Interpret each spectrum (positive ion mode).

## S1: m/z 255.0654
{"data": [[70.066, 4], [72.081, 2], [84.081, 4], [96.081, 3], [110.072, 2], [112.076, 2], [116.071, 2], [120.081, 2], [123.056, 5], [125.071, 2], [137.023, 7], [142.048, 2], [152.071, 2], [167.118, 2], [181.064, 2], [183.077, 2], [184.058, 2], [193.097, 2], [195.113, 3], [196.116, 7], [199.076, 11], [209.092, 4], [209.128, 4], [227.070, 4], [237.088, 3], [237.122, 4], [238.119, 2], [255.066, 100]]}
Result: Losses from the precursor: CO to 227.070. Fragments with one fitting formula: 152.071 C8H10NO2+, 125.071 C6H9N2O+, 123.056 C6H7N2O+, 120.081 C8H10N+, 116.071 C5H10NO2+, 112.076 C6H10NO+, 110.072 C5H8N3+, 96.081 C6H10N+, 72.081 C4H10N+. Observed at 2.6 min.

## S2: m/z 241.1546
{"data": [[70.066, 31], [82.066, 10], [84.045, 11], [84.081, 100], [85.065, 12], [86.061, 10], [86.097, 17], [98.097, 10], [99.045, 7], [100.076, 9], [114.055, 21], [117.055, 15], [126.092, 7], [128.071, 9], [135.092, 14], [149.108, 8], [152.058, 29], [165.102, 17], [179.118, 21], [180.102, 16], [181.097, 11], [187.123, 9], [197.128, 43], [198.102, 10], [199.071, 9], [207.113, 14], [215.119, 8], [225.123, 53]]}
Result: Tentative composition C12H21N2O3+. Observed at 1.9 min.
Assigned peaks: 70.066 C4H8N+ | 82.066 C5H8N+ | 84.045 C4H6NO+ | 84.081 C5H10N+ | 85.065 C5H9O+ | 86.061 C4H8NO+ | 86.097 C5H12N+ | 98.097 C6H12N+ | 99.045 C5H7O2+ | 100.076 C5H10NO+ | 114.055 C5H8NO2+ | 117.055 C5H9O3+ | 126.092 C7H12NO+ | 128.071 C6H10NO2+ | 135.092 C8H11N2+ | 149.108 C9H13N2+ (C3H8O3 lost) | 152.058 C7H8N2O2+• | 165.102 C9H13N2O+ (C3H8O2 lost) | 179.118 C10H15N2O+ (C2H6O2 lost) | 180.102 C10H14NO2+ (C2H7NO lost) | 181.097 C9H13N2O2+ (C3H8O lost) | 187.123 C12H15N2+ (3 H2O lost) | 197.128 C10H17N2O2+ (C2H4O lost) | 207.113 C11H15N2O2+ (CH6O lost) | 225.123 C11H17N2O3+ (CH4 lost)

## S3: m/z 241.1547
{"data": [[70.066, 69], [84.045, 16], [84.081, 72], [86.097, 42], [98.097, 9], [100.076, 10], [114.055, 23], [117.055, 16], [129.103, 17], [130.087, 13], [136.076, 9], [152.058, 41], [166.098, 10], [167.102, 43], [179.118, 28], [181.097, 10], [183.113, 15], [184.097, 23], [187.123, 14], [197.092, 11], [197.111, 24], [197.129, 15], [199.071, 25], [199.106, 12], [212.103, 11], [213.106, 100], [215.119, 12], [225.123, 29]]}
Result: Tentative composition C12H21N2O3+. Observed at 2.3 min.
Assigned peaks: 70.066 C4H8N+ | 84.045 C4H6NO+ | 84.081 C5H10N+ | 86.097 C5H12N+ | 98.097 C6H12N+ | 100.076 C5H10NO+ | 114.055 C5H8NO2+ | 117.055 C5H9O3+ | 129.103 C6H13N2O+ | 130.087 C6H12NO2+ | 136.076 C8H10NO+ | 152.058 C7H8N2O2+• | 179.118 C10H15N2O+ (C2H6O2 lost) | 181.097 C9H13N2O2+ (C3H8O lost) | 183.113 C9H15N2O2+ (C3H6O lost) | 184.097 C9H14NO3+ (C3H7N lost) | 187.123 C12H15N2+ (3 H2O lost) | 197.092 C9H13N2O3+ (C3H8 lost) | 197.129 C10H17N2O2+ (C2H4O lost) | 225.123 C11H17N2O3+ (CH4 lost)

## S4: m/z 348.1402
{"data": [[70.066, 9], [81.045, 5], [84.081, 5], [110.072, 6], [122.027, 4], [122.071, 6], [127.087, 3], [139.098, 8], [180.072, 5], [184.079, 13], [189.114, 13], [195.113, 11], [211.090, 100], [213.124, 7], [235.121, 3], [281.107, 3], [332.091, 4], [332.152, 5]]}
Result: Fragments with one fitting formula: 122.071 C6H8N3+, 110.072 C5H8N3+. Observed at 2.4 min.

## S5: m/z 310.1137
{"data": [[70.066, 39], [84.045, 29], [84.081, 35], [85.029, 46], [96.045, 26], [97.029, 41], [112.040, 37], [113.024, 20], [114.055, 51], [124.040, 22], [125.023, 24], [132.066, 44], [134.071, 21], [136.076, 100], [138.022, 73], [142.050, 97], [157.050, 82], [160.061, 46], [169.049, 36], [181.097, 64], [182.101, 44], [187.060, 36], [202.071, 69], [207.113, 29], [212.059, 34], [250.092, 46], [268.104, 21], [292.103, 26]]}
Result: Tentative composition C11H20NO9+. A better scan would help confirm this. Observed at 2.0 min.
Assigned peaks: 70.066 C4H8N+ | 84.045 C4H6NO+ | 84.081 C5H10N+ | 85.029 C4H5O2+ | 96.045 C5H6NO+ | 97.029 C5H5O2+ | 112.040 C5H6NO2+ | 113.024 C5H5O3+ | 114.055 C5H8NO2+ | 124.040 C6H6NO2+ | 125.023 C6H5O3+ | 132.066 C5H10NO3+ | 136.076 C8H10NO+ | 142.050 C6H8NO3+ | 157.050 C7H9O4+ | 160.061 C6H10NO4+ | 169.049 C8H9O4+ | 187.060 C8H11O5+ | 202.071 C8H12NO5+ | 250.092 C9H16NO7+ (C2H4O2 lost) | 268.104 C9H18NO8+ (C2H2O lost) | 292.103 C11H18NO8+ (H2O lost)

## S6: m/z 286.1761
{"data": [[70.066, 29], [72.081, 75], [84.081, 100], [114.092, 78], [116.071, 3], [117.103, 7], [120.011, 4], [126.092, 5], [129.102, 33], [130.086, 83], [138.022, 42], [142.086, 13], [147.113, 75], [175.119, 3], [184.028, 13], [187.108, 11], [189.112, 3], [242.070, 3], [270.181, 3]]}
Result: Likely formula C13H23N3O4 ([M+H]+, ion C13H24N3O4+). Observed at 2.6 min.
Assigned peaks: 70.066 C4H8N+ | 72.081 C4H10N+ | 84.081 C5H10N+ | 114.092 C6H12NO+ | 117.103 C5H13N2O+ | 126.092 C7H12NO+ | 129.102 C6H13N2O+ | 130.086 C6H12NO2+ | 142.086 C7H12NO2+ | 147.113 C6H15N2O2+ | 187.108 C8H15N2O3+ (C5H9NO lost)

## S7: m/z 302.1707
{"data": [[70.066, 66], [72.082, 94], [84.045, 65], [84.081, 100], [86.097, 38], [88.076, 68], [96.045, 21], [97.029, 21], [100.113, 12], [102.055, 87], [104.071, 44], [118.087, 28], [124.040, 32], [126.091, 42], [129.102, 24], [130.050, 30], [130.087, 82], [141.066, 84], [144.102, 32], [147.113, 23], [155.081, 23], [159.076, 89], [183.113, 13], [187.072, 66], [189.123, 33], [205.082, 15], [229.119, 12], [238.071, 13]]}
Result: Tentative composition C13H24N3O5+. Observed at 2.3 min.
Assigned peaks: 70.066 C4H8N+ | 72.082 C4H10N+ | 84.045 C4H6NO+ | 84.081 C5H10N+ | 86.097 C5H12N+ | 88.076 C4H10NO+ | 96.045 C5H6NO+ | 97.029 C5H5O2+ | 100.113 C6H14N+ | 102.055 C4H8NO2+ | 104.071 C4H10NO2+ | 118.087 C5H12NO2+ | 124.040 C6H6NO2+ | 126.091 C7H12NO+ | 129.102 C6H13N2O+ | 130.050 C5H8NO3+ | 130.087 C6H12NO2+ | 141.066 C6H9N2O2+ | 144.102 C7H14NO2+ | 147.113 C6H15N2O2+ | 155.081 C7H11N2O2+ | 159.076 C6H11N2O3+ | 183.113 C9H15N2O2+ | 187.072 C7H11N2O4+ | 189.123 C8H17N2O3+ | 205.082 C7H13N2O5+ (C6H11N lost) | 229.119 C10H17N2O4+ (C3H7NO lost)

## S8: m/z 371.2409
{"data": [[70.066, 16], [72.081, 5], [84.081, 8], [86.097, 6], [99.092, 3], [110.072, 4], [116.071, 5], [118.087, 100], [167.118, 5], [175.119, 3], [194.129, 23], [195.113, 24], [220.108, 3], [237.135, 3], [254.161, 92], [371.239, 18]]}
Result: Likely formula C16H30N6O4 ([M+H]+, ion C16H31N6O4+). A better scan would help confirm this. Observed at 2.3 min.
Assigned peaks: 70.066 C4H8N+ | 72.081 C4H10N+ | 84.081 C5H10N+ | 86.097 C5H12N+ | 110.072 C5H8N3+ | 116.071 C5H10NO2+ | 118.087 C5H12NO2+ | 167.118 C9H15N2O+ | 194.129 C10H16N3O+ | 195.113 C10H15N2O2+ | 254.161 C11H20N5O2+ | 371.239 C16H31N6O4+ (precursor)

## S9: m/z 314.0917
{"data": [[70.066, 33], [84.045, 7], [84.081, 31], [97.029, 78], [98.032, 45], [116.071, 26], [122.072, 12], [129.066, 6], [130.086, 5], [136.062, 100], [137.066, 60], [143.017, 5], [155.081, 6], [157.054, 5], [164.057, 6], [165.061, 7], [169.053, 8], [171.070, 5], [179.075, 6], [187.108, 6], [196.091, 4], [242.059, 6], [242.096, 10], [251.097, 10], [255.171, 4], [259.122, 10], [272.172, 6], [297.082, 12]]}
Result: [M+H]+ of C11H15N5O4S; a weak lead is 5'-Deoxy-5'-(methylsulfinyl)adenosine, C[S+]([O-])CC1OC(n2cnc3c(N)ncnc32)C(O)C1O or something close to it. Class: 5'-deoxyribonucleosides. Observed at 2.3 min.
Assigned peaks: 70.066 C4H8N+ | 84.045 C4H6NO+ | 84.081 C5H10N+ | 97.029 C5H5O2+ | 116.071 C5H10NO2+ | 122.072 C6H8N3+ | 129.066 C5H9N2O2+ | 130.086 C6H12NO2+ | 136.062 C5H6N5+ | 143.017 C6H7O2S+ | 155.081 C7H11N2O2+ | 157.054 C5H9N4S+ | 164.057 C6H6N5O+ | 169.053 C5H13O4S+ | 171.070 C6H11N4S+ | 187.108 C8H15N2O3+ | 196.091 C9H14N3S+ | 242.059 C9H12N3O3S+ (C2H4N2O lost) | 242.096 C10H16N3O2S+ (CN2O2 lost)
Chance of each structure for C11H15N5O4S [M+H]+: 5'-Deoxy-5'-(methylsulfinyl)adenosine, C[S+]([O-])CC1OC(n2cnc3c(N)ncnc32)C(O)C1O (0.34) | other (0.66)

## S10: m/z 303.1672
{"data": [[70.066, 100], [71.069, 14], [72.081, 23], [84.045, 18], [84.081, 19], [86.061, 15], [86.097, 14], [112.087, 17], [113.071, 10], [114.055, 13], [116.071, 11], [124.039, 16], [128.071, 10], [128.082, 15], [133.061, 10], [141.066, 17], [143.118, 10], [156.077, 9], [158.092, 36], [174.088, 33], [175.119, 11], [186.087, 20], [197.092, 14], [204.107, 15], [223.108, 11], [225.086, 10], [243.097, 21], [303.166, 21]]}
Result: Tentative composition C12H23N4O5+. A better scan would help confirm this. Observed at 2.1 min.
Assigned peaks: 70.066 C4H8N+ | 72.081 C4H10N+ | 84.045 C4H6NO+ | 84.081 C5H10N+ | 86.061 C4H8NO+ | 86.097 C5H12N+ | 112.087 C5H10N3+ | 113.071 C5H9N2O+ | 114.055 C5H8NO2+ | 116.071 C5H10NO2+ | 124.039 C6H6NO2+ | 128.071 C6H10NO2+ | 128.082 C5H10N3O+ | 133.061 C4H9N2O3+ | 141.066 C6H9N2O2+ | 143.118 C7H15N2O+ | 156.077 C6H10N3O2+ | 158.092 C6H12N3O2+ | 174.088 C6H12N3O3+ | 175.119 C6H15N4O2+ | 186.087 C7H12N3O3+ | 197.092 C9H13N2O3+ | 223.108 C11H15N2O3+ (CH8N2O2 lost) | 243.097 C10H15N2O5+ (C2H8N2 lost) | 303.166 C12H23N4O5+ (precursor)

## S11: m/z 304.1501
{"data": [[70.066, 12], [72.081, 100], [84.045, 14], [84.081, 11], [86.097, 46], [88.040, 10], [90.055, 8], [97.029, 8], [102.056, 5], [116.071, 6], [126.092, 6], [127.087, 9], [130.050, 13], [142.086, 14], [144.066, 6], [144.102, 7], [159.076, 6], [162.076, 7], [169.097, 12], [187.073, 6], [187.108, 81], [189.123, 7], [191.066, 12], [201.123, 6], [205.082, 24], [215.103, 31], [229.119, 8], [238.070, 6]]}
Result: Likely formula C12H21N3O6 ([M+H]+, ion C12H22N3O6+). Class: Polypeptides. Observed at 2.0 min.
Assigned peaks: 70.066 C4H8N+ | 72.081 C4H10N+ | 84.045 C4H6NO+ | 84.081 C5H10N+ | 86.097 C5H12N+ | 88.040 C3H6NO2+ | 90.055 C3H8NO2+ | 97.029 C5H5O2+ | 102.056 C4H8NO2+ | 116.071 C5H10NO2+ | 126.092 C7H12NO+ | 127.087 C6H11N2O+ | 130.050 C5H8NO3+ | 142.086 C7H12NO2+ | 144.066 C6H10NO3+ | 144.102 C7H14NO2+ | 159.076 C6H11N2O3+ | 162.076 C6H12NO4+ | 169.097 C8H13N2O2+ | 187.073 C7H11N2O4+ | 187.108 C8H15N2O3+ | 189.123 C8H17N2O3+ | 191.066 C6H11N2O5+ | 201.123 C9H17N2O3+ | 205.082 C7H13N2O5+ (C5H9NO lost) | 215.103 C9H15N2O4+ (C3H7NO2 lost) | 229.119 C10H17N2O4+ (C2H5NO2 lost)
Chance of each structure for C12H21N3O6 [M+H]+: Val-Asp-Ala, CC(NC(=O)C(CC(=O)O)NC(=O)C(N)C(C)C)C(=O)O (0.30) | other (0.70)

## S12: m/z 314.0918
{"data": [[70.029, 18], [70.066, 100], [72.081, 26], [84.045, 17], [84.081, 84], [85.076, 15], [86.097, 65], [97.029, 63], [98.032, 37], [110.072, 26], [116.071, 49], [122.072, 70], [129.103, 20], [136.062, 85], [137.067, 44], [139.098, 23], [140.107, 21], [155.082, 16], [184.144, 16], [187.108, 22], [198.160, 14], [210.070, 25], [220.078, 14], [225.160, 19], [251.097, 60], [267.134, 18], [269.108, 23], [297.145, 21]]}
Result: [M+H]+ of C11H15N5O4S; a weak lead is 5'-Deoxy-5'-(methylsulfinyl)adenosine, C[S+]([O-])CC1OC(n2cnc3c(N)ncnc32)C(O)C1O or something close to it. Class: 5'-deoxyribonucleosides. A better scan would help confirm this. Observed at 2.5 min.
Assigned peaks: 70.029 C3H4NO+ | 70.066 C4H8N+ | 72.081 C4H10N+ | 84.045 C4H6NO+ | 84.081 C5H10N+ | 85.076 C4H9N2+ | 86.097 C5H12N+ | 97.029 C5H5O2+ | 110.072 C5H8N3+ | 116.071 C5H10NO2+ | 122.072 C6H8N3+ | 129.103 C6H13N2O+ | 136.062 C5H6N5+ | 139.098 C6H11N4+ | 140.107 C8H14NO+ | 155.082 C7H11N2O2+ | 187.108 C8H15N2O3+ | 210.070 C9H12N3OS+ | 220.078 C10H12N4S+•
Chance of each structure for C11H15N5O4S [M+H]+: 5'-Deoxy-5'-(methylsulfinyl)adenosine, C[S+]([O-])CC1OC(n2cnc3c(N)ncnc32)C(O)C1O (0.29) | other (0.71)

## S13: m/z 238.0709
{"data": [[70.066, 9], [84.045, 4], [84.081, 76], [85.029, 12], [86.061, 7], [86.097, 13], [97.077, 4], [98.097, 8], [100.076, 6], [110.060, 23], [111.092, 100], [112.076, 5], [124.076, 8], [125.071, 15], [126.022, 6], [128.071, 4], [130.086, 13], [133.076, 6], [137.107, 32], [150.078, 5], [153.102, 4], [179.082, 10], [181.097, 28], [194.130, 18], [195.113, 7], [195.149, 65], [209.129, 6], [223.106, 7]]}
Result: The ion is C11H12NO5+. A better scan would help confirm this. Some main peaks are unassigned, so the spectrum may be mixed. Observed at 1.9 min.

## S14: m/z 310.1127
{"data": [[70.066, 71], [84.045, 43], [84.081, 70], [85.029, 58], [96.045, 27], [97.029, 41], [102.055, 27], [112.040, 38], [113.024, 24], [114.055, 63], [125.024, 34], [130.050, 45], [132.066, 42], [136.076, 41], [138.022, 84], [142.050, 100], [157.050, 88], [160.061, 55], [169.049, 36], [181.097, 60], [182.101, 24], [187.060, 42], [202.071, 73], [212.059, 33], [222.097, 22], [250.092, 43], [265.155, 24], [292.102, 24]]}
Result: Tentative composition C11H20NO9+. A better scan would help confirm this. Observed at 1.9 min.
Assigned peaks: 70.066 C4H8N+ | 84.045 C4H6NO+ | 84.081 C5H10N+ | 85.029 C4H5O2+ | 96.045 C5H6NO+ | 97.029 C5H5O2+ | 102.055 C4H8NO2+ | 112.040 C5H6NO2+ | 113.024 C5H5O3+ | 114.055 C5H8NO2+ | 125.024 C6H5O3+ | 130.050 C5H8NO3+ | 132.066 C5H10NO3+ | 136.076 C8H10NO+ | 142.050 C6H8NO3+ | 157.050 C7H9O4+ | 160.061 C6H10NO4+ | 169.049 C8H9O4+ | 187.060 C8H11O5+ | 202.071 C8H12NO5+ | 222.097 C8H16NO6+ (C3H4O3 lost) | 250.092 C9H16NO7+ (C2H4O2 lost)

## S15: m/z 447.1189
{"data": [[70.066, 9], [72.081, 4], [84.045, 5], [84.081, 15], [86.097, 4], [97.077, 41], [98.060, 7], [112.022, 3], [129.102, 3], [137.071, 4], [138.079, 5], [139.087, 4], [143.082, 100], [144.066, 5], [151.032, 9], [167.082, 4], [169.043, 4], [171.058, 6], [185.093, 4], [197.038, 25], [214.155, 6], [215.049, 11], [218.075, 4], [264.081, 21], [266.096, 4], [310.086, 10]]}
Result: Tentatively Cephamycin C, COC1(NC(=O)CCCC(N)C(=O)O)C(=O)N2C(C(=O)O)=C(COC(N)=O)CSC21 (C16H22N4O9S, [M+H]+). Observed at 2.3 min.
Assigned peaks: 70.066 C4H8N+ | 72.081 C4H10N+ | 84.045 C4H6NO+ | 84.081 C5H10N+ | 97.077 C5H9N2+ | 98.060 C5H8NO+ | 139.087 C7H11N2O+ | 143.082 C6H11N2O2+ | 144.066 C6H10NO3+ | 151.032 C7H7N2S+ | 167.082 C8H11N2O2+ | 171.058 C7H11N2OS+ | 185.093 C8H13N2O3+ | 214.155 C10H20N3O2+ | 218.075 C11H12N3S+ | 264.081 C12H14N3O2S+ | 310.086 C13H16N3O4S+
Chance of each structure for C16H22N4O9S [M+H]+: Cephamycin C, COC1(NC(=O)CCCC(N)C(=O)O)C(=O)N2C(C(=O)O)=C(COC(N)=O)CSC21 (0.68) | other (0.32)

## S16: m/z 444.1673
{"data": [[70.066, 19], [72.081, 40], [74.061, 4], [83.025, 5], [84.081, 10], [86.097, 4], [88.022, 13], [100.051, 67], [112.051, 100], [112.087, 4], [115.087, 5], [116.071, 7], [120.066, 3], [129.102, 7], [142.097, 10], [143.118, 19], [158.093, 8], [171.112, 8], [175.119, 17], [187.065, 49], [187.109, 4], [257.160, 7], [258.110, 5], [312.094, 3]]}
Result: Fragments with one fitting formula: 158.093 C6H12N3O2+, 143.118 C7H15N2O+, 142.097 C6H12N3O+, 129.102 C6H13N2O+, 116.071 C5H10NO2+, 115.087 C5H11N2O+, 112.051 C4H6N3O+, 100.051 C3H6N3O+, 84.081 C5H10N+. Observed at 2.2 min.

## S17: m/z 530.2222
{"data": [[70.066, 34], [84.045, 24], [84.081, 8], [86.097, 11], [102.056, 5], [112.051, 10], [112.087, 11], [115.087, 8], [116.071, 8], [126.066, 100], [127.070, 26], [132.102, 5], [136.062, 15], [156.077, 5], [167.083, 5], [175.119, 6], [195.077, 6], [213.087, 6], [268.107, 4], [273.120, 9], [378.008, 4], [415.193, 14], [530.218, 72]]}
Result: Fragments with one fitting formula: 156.077 C6H10N3O2+, 136.062 C5H6N5+, 126.066 C5H8N3O+, 116.071 C5H10NO2+, 115.087 C5H11N2O+, 112.087 C5H10N3+, 112.051 C4H6N3O+, 84.081 C5H10N+, 84.045 C4H6NO+. Observed at 2.0 min.

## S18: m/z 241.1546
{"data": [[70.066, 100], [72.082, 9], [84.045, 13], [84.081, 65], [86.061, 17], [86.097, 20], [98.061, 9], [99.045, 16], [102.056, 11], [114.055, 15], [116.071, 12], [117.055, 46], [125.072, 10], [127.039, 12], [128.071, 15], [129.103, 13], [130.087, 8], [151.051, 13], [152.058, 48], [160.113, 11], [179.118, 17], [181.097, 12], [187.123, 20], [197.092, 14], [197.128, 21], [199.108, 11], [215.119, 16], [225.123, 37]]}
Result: Likely formula C12H20N2O3 ([M+H]+, ion C12H21N2O3+). Observed at 2.7 min.
Assigned peaks: 70.066 C4H8N+ | 72.082 C4H10N+ | 84.045 C4H6NO+ | 84.081 C5H10N+ | 86.061 C4H8NO+ | 86.097 C5H12N+ | 98.061 C5H8NO+ | 99.045 C5H7O2+ | 102.056 C4H8NO2+ | 114.055 C5H8NO2+ | 116.071 C5H10NO2+ | 117.055 C5H9O3+ | 125.072 C6H9N2O+ | 127.039 C6H7O3+ | 128.071 C6H10NO2+ | 129.103 C6H13N2O+ | 130.087 C6H12NO2+ | 152.058 C7H8N2O2+• | 160.113 C11H14N+ (CH7NO3 lost) | 179.118 C10H15N2O+ (C2H6O2 lost) | 181.097 C9H13N2O2+ (C3H8O lost) | 187.123 C12H15N2+ (3 H2O lost) | 197.092 C9H13N2O3+ (C3H8 lost) | 199.108 C9H15N2O3+ (C3H6 lost) | 225.123 C11H17N2O3+ (CH4 lost)

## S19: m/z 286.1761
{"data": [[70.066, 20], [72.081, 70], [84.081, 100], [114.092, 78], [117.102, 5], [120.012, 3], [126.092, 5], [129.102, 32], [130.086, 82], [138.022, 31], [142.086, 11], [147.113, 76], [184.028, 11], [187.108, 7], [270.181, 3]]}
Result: Likely formula C13H23N3O4 ([M+H]+, ion C13H24N3O4+). Observed at 2.6 min.
Assigned peaks: 70.066 C4H8N+ | 72.081 C4H10N+ | 84.081 C5H10N+ | 114.092 C6H12NO+ | 117.102 C5H13N2O+ | 126.092 C7H12NO+ | 129.102 C6H13N2O+ | 130.086 C6H12NO2+ | 142.086 C7H12NO2+ | 147.113 C6H15N2O2+ | 187.108 C8H15N2O3+ (C5H9NO lost)

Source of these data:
Source: Streptomyces cattleya
Mass spectrometer: Q Exactive
Study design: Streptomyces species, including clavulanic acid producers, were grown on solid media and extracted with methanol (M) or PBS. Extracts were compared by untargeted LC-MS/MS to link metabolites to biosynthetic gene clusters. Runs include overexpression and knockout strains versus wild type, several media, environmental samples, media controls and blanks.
Sample metadata: medium: R5A; extract: methanol; genotype: wild type
Study: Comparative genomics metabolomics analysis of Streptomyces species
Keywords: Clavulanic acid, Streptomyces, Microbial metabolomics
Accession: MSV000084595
